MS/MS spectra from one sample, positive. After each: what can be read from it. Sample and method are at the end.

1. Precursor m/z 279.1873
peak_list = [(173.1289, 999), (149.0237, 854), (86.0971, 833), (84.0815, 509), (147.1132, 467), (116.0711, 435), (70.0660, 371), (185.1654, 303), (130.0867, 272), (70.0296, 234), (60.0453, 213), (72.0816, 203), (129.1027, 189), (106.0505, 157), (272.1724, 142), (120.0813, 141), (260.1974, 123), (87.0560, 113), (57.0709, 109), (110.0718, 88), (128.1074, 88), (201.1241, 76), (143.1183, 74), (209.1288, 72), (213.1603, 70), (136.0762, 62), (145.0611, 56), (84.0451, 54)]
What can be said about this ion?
Low-mass fragments fit 147.1132 C6H15N2O2+, 120.0813 C8H10N+, 116.0711 C5H10NO2+, 87.0560 C3H7N2O+, 86.0971 C5H12N+, 84.0815 C5H10N+, 72.0816 C4H10N+, 70.0660 C4H8N+, 70.0296 C3H4NO+, 60.0453 C2H6NO+, 57.0709 C4H9+. Commonly read as 86.0971 (leucine or isoleucine immonium), 84.0815 (lysine or pipecolate immonium), 70.0660 (proline immonium), though other structures fit. Retention 7.7 min.

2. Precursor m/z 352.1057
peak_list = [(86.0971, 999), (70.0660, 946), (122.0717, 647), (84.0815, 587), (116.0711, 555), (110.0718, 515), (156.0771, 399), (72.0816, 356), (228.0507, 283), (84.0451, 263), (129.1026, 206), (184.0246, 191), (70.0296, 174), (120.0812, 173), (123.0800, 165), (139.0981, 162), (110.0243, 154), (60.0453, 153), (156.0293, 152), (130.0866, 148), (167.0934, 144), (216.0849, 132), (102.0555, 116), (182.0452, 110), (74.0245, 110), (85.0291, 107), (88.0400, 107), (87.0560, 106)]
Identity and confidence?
Low-mass fragments fit 156.0771 C6H10N3O2+, 139.0981 C6H11N4+, 120.0812 C8H10N+, 116.0711 C5H10NO2+, 110.0243 C5H4NO2+, 102.0555 C4H8NO2+, 88.0400 C3H6NO2+, 87.0560 C3H7N2O+, 86.0971 C5H12N+, 85.0291 C4H5O2+, 84.0815 C5H10N+, 84.0451 C4H6NO+, 74.0245 C2H4NO2+, 72.0816 C4H10N+, 70.0660 C4H8N+, 70.0296 C3H4NO+, 60.0453 C2H6NO+. Commonly read as 120.0812 (phenylalanine immonium), 86.0971 (leucine or isoleucine immonium), 84.0815 (lysine or pipecolate immonium), though other structures fit. Retention 7.7 min.

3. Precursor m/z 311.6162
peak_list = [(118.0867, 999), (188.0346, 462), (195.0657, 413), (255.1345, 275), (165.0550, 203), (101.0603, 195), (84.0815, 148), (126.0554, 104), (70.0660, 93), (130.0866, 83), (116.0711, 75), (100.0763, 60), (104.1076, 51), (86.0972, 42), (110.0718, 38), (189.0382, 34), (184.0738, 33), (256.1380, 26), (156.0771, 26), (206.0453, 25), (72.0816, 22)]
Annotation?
Low-mass fragments fit 104.1076 C5H14NO+, 101.0603 C5H9O2+, 100.0763 C5H10NO+, 84.0815 C5H10N+, 70.0660 C4H8N+. Retention 7.7 min.

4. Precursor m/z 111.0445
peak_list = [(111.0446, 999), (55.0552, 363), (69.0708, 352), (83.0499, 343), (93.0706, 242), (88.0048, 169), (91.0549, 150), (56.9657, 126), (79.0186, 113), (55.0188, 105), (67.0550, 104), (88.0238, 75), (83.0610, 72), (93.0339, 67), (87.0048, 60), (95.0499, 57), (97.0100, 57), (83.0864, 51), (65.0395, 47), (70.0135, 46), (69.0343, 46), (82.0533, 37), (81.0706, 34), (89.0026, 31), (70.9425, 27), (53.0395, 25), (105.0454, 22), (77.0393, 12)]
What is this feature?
Best ion formula, uncertain: C6H7O2+. Possibly formed in the source. Retention 7.7 min.

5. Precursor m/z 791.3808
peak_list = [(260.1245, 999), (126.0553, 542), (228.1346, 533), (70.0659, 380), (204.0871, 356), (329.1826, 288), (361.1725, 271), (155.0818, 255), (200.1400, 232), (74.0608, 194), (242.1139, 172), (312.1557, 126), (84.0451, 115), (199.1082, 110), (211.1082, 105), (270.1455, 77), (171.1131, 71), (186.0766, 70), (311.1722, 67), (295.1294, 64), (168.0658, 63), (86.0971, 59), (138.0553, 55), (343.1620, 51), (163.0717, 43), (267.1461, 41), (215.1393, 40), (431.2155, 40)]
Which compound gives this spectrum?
Low-mass fragments fit 86.0971 C5H12N+, 84.0451 C4H6NO+, 74.0608 C3H8NO+, 70.0659 C4H8N+. Commonly read as 70.0659 (proline immonium), though other structures fit. Retention 7.6 min.

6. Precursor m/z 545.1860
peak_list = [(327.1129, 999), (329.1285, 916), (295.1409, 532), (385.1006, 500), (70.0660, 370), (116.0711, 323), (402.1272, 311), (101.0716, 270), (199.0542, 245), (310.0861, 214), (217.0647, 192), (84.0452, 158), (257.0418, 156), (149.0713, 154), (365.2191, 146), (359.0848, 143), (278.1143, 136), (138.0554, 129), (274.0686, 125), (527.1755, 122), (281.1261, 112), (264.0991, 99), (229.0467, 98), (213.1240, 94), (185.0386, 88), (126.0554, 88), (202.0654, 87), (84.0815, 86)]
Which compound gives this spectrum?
Mass differences fit H2O to 527.1755. Low-mass fragments fit 116.0711 C5H10NO2+, 101.0716 C4H9N2O+, 84.0815 C5H10N+, 84.0452 C4H6NO+, 70.0660 C4H8N+. Commonly read as 84.0452 (glutamate or glutamine fragment), 70.0660 (proline immonium), though other structures fit. Retention 7.6 min.

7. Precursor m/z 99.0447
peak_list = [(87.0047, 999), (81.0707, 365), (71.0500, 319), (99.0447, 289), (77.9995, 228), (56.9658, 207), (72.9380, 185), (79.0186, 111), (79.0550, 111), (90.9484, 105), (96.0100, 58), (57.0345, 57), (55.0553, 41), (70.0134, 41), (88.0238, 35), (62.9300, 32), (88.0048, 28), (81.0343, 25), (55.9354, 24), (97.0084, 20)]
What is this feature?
Best ion formula, uncertain: C5H7O2+. Much of the strong signal is not assigned to this ion. Retention 7.6 min.

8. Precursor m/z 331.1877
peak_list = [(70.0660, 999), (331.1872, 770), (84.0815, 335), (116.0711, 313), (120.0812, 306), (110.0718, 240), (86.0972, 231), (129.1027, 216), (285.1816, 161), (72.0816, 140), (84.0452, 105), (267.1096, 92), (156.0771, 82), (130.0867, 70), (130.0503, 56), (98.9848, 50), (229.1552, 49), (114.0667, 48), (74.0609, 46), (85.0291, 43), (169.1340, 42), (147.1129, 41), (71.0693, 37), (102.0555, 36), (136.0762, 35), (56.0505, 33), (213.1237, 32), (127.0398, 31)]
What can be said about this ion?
Mass differences fit CH2O2 to 285.1816. Low-mass fragments fit 156.0771 C6H10N3O2+, 130.0503 C5H8NO3+, 120.0812 C8H10N+, 116.0711 C5H10NO2+, 86.0972 C5H12N+, 84.0815 C5H10N+, 84.0452 C4H6NO+, 72.0816 C4H10N+, 70.0660 C4H8N+. Commonly read as 120.0812 (phenylalanine immonium), 86.0972 (leucine or isoleucine immonium), 84.0815 (lysine or pipecolate immonium), though other structures fit. Retention 7.6 min.

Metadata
Sample origin: Mus musculus
Mass spectrometer: Q-Exactive
Study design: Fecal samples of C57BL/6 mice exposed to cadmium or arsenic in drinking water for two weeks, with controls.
This injection: time: 2 weeks exposure; method: nanoLC Q-Exactive positive DDA; medium: drinking water; material: feces; strain: C57BL/6
Title: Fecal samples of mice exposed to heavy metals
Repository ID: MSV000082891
